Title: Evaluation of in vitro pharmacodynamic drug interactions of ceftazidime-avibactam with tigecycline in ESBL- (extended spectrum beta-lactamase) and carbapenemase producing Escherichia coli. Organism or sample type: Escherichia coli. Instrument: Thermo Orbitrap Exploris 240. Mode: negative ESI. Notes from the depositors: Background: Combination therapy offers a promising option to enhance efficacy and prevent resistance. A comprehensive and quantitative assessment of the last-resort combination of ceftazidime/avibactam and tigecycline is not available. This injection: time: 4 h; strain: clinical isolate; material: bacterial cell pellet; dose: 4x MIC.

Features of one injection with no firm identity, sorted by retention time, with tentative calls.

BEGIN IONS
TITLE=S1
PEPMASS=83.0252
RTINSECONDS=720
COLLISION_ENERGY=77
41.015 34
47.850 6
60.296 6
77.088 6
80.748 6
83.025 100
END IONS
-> Precursor loses C2H2O to 41.015. Ion formula C3H3N2O-; adduct and structure open. This scan alone may not settle the call. (p = 0.96).
Ranked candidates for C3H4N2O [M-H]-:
0.08 3-methylidene-1,2,4-oxadiazole, C=C1N=CON1
0.05 1,3-Dihydroimidazol-2-one, O=c1[nH]cc[nH]1
0.05 Cyanoacetamide, N#CCC(N)=O
0.82 other

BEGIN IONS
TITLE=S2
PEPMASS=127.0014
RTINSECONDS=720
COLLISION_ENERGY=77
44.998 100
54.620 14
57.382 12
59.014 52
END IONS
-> Reads as salt cluster ion (C3H4O4Na-). (p = 0.97)

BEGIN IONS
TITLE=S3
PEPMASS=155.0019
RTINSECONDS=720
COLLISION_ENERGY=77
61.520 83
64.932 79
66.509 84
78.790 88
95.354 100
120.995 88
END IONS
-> Tentative composition C3H7O5S-. This scan alone may not settle the call. Much of the strong signal is not assigned to this ion.

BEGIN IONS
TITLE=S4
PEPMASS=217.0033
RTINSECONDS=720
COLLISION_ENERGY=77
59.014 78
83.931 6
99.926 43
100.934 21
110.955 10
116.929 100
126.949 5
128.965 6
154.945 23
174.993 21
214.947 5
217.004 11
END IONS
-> Not annotated. The spectrum may be mixed.

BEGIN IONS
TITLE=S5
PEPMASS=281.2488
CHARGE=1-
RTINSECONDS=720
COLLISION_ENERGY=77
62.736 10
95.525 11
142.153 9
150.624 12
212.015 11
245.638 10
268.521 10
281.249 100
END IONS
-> Ion formula C18H33O2-; adduct and structure open. This scan alone may not settle the call.

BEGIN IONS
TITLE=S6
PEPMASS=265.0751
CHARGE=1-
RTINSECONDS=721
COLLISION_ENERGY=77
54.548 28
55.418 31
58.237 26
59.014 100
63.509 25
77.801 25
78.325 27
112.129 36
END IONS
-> Tentative composition C10H17O6S-. This scan alone may not settle the call. Much of the strong signal is not assigned to this ion.

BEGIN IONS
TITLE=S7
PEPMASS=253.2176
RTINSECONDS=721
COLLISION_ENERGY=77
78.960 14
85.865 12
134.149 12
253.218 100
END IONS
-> Ion formula C16H29O2-; adduct and structure open.

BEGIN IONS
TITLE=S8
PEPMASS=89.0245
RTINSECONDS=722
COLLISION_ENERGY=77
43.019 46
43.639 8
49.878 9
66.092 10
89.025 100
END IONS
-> Precursor loses CH2O2 to 43.019. Ion formula C3H5O3-; adduct and structure open. This scan alone may not settle the call. (p = 0.98)

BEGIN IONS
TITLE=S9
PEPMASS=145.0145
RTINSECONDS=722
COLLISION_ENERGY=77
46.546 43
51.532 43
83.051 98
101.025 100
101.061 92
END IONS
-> Precursor loses CO2 to 101.025. Ion formula C5H5O5-; adduct and structure open. This scan alone may not settle the call. Much of the strong signal is not assigned to this ion.

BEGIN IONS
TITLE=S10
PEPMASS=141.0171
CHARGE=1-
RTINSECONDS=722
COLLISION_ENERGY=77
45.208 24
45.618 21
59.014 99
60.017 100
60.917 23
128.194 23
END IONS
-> Tentative composition C4H6NaO4-. Another ion of the same compound would help confirm this. Much of the strong signal is not assigned to this ion.

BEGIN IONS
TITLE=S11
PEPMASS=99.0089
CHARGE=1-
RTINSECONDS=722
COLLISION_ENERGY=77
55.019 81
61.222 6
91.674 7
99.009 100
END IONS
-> Precursor loses CO2 to 55.019. Likely formula C4H4O3 ([M-H]-, ion C4H3O3-). This scan alone may not settle the call. (p = 0.89).
Ranked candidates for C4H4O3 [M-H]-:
0.31 Succinic anhydride, O=C1CCC(=O)O1
0.07 4-oxooxetane-2-carbaldehyde, O=CC1CC(=O)O1
0.62 other

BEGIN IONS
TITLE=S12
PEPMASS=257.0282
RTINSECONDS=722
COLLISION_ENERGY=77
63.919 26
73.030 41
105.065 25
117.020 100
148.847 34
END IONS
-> No confident match or formula.

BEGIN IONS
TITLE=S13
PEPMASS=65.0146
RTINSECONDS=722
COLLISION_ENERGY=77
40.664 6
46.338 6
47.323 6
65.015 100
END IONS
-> Ion formula C3HN2-; adduct and structure open. This scan alone may not settle the call.

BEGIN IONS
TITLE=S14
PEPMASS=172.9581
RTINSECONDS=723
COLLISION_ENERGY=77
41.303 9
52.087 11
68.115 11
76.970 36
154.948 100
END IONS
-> Precursor loses H2O to 154.948. Ion formula C2H5O5S2-; adduct and structure open. This scan alone may not settle the call. (p = 0.93)

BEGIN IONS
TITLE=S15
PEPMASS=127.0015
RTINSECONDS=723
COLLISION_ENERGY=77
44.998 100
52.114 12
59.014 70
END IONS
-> Reads as salt cluster ion (C3H4O4Na-). (p = 0.97)

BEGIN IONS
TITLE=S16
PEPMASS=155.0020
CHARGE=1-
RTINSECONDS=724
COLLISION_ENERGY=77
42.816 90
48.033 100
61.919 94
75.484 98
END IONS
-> Tentative composition C3H7O5S-. This scan alone may not settle the call. Much of the strong signal is not assigned to this ion.

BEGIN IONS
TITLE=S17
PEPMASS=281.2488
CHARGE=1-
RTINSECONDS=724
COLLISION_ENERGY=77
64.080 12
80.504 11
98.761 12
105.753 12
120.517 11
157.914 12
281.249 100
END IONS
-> Ion formula C18H33O2-; adduct and structure open. This scan alone may not settle the call.

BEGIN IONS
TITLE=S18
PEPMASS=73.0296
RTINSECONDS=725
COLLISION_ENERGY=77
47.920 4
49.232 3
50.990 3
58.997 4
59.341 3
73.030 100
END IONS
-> Ion formula C3H5O2-; adduct and structure open.

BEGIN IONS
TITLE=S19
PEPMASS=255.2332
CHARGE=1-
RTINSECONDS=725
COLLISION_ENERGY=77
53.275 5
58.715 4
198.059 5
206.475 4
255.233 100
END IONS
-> Ion formula C16H31O2-; adduct and structure open. This scan alone may not settle the call.

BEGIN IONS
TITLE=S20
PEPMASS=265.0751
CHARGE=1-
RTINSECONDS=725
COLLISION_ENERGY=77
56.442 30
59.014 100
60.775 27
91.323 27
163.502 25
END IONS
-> Tentative composition C10H17O6S-. This scan alone may not settle the call. Much of the strong signal is not assigned to this ion.

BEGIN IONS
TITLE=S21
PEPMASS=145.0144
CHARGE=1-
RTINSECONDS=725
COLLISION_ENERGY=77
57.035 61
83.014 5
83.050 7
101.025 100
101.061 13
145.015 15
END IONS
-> Precursor loses CO2 to 101.025. Fragment formulas: 101.025 C4H5O3-, 83.014 C4H3O2-, 57.035 C3H5O-. [M-H]- of C5H6O5; best candidate, uncertain: Alpha-ketoglutaric acid, O=C(O)CCC(=O)C(=O)O. (p = 0.65).
Ranked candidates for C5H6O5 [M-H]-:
0.65 Alpha-ketoglutaric acid, O=C(O)CCC(=O)C(=O)O
0.09 Acetonedicarboxylic acid, O=C(O)CC(=O)CC(=O)O
0.26 other

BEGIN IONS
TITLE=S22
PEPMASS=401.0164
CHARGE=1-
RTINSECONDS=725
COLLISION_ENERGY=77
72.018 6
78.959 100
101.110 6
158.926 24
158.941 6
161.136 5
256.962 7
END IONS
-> Likely TDP, Cc1cn(C2CC(O)C(COP(=O)(O)OP(=O)(O)O)O2)c(=O)[nH]c1=O (C10H16N2O11P2, [M-H]-). Likely class: Pyrimidine nucleotides. (p = 0.72).
Ranked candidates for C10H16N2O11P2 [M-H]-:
0.72 TDP, Cc1cn(C2CC(O)C(COP(=O)(O)OP(=O)(O)O)O2)c(=O)[nH]c1=O
0.03 NOC1=NC(=O)C(C2CC(O)C(COP(=O)(O)OP(=O)(O)O)O2)C=C1
0.25 other
